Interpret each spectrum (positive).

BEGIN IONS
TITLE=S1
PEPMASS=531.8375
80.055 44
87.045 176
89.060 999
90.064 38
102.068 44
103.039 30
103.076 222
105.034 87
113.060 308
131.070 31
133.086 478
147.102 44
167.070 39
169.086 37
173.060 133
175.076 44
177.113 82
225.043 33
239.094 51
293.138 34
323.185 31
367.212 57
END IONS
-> Small ions: 113.060 C6H9O2+, 103.076 C5H11O2+, 89.060 C4H9O2+, 87.045 C4H7O2+. It comes off at 9.8 min.

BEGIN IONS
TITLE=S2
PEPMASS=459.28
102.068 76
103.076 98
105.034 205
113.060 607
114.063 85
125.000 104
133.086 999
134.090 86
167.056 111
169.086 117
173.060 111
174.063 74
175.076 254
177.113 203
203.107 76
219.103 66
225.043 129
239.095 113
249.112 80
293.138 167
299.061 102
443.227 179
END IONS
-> Small ions: 113.060 C6H9O2+, 103.076 C5H11O2+. It comes off at 9.8 min.

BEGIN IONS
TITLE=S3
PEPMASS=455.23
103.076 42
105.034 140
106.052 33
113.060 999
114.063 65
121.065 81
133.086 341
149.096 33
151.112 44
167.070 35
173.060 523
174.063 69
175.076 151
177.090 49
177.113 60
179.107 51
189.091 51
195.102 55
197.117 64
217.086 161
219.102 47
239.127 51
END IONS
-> Small ions: 121.065 C8H9O+, 113.060 C6H9O2+. It comes off at 9.9 min.

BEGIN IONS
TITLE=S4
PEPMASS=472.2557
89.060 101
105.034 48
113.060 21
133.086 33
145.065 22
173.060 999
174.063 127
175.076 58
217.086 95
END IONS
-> Small ions: 89.060 C4H9O2+. It comes off at 9.8 min.

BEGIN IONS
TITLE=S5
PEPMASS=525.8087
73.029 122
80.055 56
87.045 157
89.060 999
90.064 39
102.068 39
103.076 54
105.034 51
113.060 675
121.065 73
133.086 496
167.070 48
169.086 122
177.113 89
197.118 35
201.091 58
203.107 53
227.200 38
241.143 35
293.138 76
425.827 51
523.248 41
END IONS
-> Small ions: 121.065 C8H9O+, 113.060 C6H9O2+, 103.076 C5H11O2+, 89.060 C4H9O2+, 87.045 C4H7O2+, 73.029 C3H5O2+. It comes off at 9.9 min.

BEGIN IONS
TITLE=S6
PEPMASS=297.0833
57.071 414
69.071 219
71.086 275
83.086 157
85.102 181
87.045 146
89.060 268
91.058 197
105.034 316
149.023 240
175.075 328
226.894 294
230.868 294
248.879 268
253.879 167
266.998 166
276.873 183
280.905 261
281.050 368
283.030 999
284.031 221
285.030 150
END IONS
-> Small ions: 89.060 C4H9O2+, 87.045 C4H7O2+, 85.102 C6H13+, 83.086 C6H11+, 71.086 C5H11+, 69.071 C5H9+. It comes off at 9.8 min.

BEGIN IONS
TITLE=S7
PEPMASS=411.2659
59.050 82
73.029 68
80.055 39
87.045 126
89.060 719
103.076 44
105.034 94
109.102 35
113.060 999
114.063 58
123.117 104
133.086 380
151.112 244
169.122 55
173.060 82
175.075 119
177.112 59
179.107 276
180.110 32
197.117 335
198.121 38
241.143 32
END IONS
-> Small ions: 123.117 C9H15+, 113.060 C6H9O2+, 89.060 C4H9O2+, 87.045 C4H7O2+, 73.029 C3H5O2+. It comes off at 9.9 min.

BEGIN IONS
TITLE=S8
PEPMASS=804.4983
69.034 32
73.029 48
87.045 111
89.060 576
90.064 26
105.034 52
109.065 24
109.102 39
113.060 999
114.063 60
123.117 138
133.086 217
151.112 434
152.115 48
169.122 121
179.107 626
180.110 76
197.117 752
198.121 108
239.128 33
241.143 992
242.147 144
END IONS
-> Small ions: 123.117 C9H15+, 113.060 C6H9O2+, 89.060 C4H9O2+, 87.045 C4H7O2+. It comes off at 9.8 min.

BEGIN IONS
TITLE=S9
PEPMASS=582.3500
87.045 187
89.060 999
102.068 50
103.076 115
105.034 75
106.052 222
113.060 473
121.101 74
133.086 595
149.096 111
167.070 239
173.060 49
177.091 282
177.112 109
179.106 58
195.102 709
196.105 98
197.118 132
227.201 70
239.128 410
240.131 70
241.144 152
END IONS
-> Small ions: 121.101 C9H13+, 113.060 C6H9O2+, 103.076 C5H11O2+, 89.060 C4H9O2+, 87.045 C4H7O2+. It comes off at 9.8 min.

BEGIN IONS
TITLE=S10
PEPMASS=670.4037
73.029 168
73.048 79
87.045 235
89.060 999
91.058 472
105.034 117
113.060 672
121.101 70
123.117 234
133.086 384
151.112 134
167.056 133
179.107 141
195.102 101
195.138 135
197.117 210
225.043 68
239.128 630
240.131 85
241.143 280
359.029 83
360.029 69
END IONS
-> Small ions: 123.117 C9H15+, 121.101 C9H13+, 113.060 C6H9O2+, 89.060 C4H9O2+, 87.045 C4H7O2+, 73.029 C3H5O2+. It comes off at 9.8 min.

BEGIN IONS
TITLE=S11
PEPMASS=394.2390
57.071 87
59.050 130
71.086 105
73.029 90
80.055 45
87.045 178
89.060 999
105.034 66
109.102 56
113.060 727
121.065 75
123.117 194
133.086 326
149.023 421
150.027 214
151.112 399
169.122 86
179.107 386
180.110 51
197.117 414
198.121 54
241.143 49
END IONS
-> Small ions: 123.117 C9H15+, 121.065 C8H9O+, 113.060 C6H9O2+, 109.102 C8H13+, 89.060 C4H9O2+, 87.045 C4H7O2+, 73.029 C3H5O2+, 71.086 C5H11+, 59.050 C3H7O+. It comes off at 9.8 min.

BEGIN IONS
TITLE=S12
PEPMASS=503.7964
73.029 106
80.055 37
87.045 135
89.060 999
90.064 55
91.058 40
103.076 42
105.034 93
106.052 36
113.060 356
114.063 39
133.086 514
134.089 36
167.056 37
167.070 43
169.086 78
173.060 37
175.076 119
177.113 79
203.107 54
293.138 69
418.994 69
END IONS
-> Small ions: 113.060 C6H9O2+, 89.060 C4H9O2+, 87.045 C4H7O2+, 73.029 C3H5O2+. It comes off at 9.8 min.

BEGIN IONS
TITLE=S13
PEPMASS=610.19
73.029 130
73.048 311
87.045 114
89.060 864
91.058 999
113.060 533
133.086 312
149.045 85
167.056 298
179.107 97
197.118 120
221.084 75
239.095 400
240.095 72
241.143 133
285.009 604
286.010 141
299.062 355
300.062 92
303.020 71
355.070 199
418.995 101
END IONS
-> Small ions: 113.060 C6H9O2+, 89.060 C4H9O2+, 87.045 C4H7O2+, 73.029 C3H5O2+. It comes off at 9.8 min.

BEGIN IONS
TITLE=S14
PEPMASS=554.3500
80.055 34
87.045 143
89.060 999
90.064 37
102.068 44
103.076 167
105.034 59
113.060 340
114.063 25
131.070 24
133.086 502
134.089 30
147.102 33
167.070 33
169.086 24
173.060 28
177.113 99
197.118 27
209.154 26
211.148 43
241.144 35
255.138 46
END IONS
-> Small ions: 113.060 C6H9O2+, 103.076 C5H11O2+, 89.060 C4H9O2+, 87.045 C4H7O2+. It comes off at 9.8 min.

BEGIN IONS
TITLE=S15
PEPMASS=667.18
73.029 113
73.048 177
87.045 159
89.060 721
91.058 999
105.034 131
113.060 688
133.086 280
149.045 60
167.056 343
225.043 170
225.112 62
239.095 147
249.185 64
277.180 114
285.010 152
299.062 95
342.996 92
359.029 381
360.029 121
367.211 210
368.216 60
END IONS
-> Small ions: 149.045 C5H9O5+, 113.060 C6H9O2+, 89.060 C4H9O2+, 87.045 C4H7O2+, 73.029 C3H5O2+. It comes off at 9.8 min.

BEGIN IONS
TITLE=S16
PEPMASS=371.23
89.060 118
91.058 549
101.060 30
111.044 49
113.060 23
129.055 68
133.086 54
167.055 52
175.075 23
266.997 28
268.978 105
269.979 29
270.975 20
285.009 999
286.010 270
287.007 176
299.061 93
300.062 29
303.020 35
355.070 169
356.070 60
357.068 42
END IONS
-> Likely siloxane background ion. Confidence 0.95. It comes off at 9.9 min.

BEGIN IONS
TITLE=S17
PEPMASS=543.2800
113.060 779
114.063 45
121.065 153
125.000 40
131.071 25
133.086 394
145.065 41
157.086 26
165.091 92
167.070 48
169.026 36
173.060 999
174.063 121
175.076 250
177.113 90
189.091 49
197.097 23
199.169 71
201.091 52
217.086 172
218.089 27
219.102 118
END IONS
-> Small ions: 121.065 C8H9O+, 113.060 C6H9O2+. It comes off at 9.9 min.

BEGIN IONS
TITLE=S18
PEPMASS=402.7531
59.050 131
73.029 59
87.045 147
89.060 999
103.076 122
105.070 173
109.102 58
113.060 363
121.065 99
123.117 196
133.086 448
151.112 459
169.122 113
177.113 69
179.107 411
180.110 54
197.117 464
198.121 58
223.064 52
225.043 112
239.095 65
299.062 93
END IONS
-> Small ions: 123.117 C9H15+, 121.065 C8H9O+, 113.060 C6H9O2+, 109.102 C8H13+, 105.070 C8H9+, 103.076 C5H11O2+, 89.060 C4H9O2+, 87.045 C4H7O2+, 73.029 C3H5O2+, 59.050 C3H7O+. It comes off at 9.8 min.

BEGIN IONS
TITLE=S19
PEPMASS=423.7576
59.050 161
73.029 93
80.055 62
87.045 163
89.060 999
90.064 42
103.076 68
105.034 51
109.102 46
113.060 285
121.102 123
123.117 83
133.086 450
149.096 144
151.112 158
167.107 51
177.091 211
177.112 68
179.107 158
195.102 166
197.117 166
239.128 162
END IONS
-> Small ions: 123.117 C9H15+, 121.102 C9H13+, 113.060 C6H9O2+, 103.076 C5H11O2+, 89.060 C4H9O2+, 87.045 C4H7O2+, 73.029 C3H5O2+, 59.050 C3H7O+. It comes off at 9.8 min.

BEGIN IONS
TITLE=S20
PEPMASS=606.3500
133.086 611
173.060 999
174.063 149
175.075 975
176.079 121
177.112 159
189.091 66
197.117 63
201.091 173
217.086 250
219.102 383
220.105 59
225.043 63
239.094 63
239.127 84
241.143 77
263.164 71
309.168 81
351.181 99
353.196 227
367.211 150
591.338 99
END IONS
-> Not annotated. It comes off at 9.8 min.

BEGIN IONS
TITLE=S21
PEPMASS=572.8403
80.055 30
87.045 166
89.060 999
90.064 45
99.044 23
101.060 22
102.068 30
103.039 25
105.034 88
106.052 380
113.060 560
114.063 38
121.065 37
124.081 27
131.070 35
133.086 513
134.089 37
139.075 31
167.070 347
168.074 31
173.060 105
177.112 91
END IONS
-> Small ions: 113.060 C6H9O2+, 89.060 C4H9O2+, 87.045 C4H7O2+. It comes off at 9.8 min.

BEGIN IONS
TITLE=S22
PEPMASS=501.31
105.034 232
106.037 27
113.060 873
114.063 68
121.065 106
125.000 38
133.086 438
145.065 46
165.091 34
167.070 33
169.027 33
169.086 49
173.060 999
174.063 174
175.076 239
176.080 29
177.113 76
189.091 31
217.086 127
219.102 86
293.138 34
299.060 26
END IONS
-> Small ions: 121.065 C8H9O+, 113.060 C6H9O2+. It comes off at 9.9 min.

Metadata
Organism or sample type: Theonella swinhoei
MS platform: Q Exactive
Strain: yellow chemotype
Material: whole sponge
Study: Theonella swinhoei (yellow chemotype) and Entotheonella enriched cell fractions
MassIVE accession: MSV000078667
